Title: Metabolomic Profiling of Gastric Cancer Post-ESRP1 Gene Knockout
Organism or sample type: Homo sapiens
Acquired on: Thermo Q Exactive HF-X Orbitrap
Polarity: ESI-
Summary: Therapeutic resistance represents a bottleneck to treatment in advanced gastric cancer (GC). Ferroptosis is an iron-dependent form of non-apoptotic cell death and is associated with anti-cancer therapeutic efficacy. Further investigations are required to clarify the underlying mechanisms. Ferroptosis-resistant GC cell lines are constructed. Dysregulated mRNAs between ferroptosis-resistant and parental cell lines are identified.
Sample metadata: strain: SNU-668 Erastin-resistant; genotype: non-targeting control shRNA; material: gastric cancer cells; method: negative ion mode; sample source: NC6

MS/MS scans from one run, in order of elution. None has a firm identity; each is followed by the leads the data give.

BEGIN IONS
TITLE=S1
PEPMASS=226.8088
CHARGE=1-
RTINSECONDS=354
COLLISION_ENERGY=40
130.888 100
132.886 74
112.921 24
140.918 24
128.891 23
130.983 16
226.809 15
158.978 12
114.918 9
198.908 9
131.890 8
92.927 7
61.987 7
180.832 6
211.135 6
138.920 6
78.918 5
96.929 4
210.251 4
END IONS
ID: Reads as inorganic or metal-containing ion. (p = 0.80) The spectrum may be mixed.

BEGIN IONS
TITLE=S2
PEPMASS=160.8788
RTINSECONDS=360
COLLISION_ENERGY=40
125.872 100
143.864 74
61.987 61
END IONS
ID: Reads as inorganic or metal-containing ion. This scan alone may not settle the call. (p = 0.78) The spectrum may be mixed.

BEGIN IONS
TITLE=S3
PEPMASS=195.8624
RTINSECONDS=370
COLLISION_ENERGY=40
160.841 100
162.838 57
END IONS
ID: Reads as inorganic or metal-containing ion. (p = 0.80) The spectrum may be mixed.

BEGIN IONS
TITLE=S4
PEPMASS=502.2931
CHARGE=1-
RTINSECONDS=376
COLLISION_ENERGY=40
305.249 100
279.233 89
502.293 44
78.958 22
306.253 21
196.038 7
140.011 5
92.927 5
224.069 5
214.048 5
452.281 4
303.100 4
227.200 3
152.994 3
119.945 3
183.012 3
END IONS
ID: Ion formula C25H45NO7P-; adduct and structure open.

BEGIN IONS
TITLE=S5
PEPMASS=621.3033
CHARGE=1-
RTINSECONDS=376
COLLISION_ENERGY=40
621.303 100 C29H50O12P- precursor
152.995 62 C3H6O5P-
305.249 40
78.958 35 O3P-
303.108 19
241.011 14 C6H10O8P-
315.046 10 C9H16O10P-
96.968 9 H2O4P-
306.251 5
223.002 5
119.946 5
END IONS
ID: Tentatively the lipid LPI 20:3 (C29H51O12P, [M-H]-). (p = 0.59)

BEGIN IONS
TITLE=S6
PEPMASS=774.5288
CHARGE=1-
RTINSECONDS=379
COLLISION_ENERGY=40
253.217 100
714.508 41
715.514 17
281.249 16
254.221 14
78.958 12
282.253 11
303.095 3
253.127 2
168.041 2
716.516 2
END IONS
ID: Ion formula C41H77NO10P-; adduct and structure open.

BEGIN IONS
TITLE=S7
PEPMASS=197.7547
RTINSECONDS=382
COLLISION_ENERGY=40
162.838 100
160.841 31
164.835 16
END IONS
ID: Reads as inorganic or metal-containing ion. (p = 0.80) The spectrum may be mixed.

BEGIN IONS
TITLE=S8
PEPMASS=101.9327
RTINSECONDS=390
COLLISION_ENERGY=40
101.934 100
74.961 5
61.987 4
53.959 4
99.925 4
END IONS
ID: Reads as inorganic or metal-containing ion. (p = 0.65)
